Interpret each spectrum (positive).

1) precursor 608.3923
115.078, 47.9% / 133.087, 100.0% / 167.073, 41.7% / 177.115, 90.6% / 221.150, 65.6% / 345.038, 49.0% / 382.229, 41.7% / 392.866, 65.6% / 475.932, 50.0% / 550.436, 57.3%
Tentative composition C26H58NO14+. This scan alone may not settle the call. Much of the strong signal is not assigned to this ion. Eluted at 241 s.

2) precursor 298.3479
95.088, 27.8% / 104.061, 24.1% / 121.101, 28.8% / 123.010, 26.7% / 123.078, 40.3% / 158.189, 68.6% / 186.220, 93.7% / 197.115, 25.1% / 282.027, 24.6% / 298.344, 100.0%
Tentative composition C20H44N+. Much of the strong signal is not assigned to this ion. Eluted at 404 s.

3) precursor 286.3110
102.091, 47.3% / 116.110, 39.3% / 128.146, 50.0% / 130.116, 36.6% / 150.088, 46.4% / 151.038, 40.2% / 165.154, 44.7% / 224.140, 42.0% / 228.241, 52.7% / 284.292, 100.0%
Tentative composition C18H40NO+. Much of the strong signal is not assigned to this ion. Eluted at 520 s.

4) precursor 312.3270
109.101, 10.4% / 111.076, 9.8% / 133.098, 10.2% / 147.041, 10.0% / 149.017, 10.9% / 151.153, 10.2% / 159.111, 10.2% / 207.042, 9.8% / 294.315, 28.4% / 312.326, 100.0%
Tentative composition C20H42NO+. Eluted at 590 s.

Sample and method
Listed for the study as a whole: Acropora, Porites
Mass spectrometer: maXis
Preparation in this study: Tissue discs extracted in 70% methanol/30% water; Bruker maXis qTOF, water-acetonitrile gradient with 0.1% formic acid, 0.5 ml/min, positive mode data-dependent MS/MS.
Transect sample: D
Setting: Millennium island
Extract: 70% methanol
Material: coral or algae tissue disc
Method: maXis qTOF positive mode
Project: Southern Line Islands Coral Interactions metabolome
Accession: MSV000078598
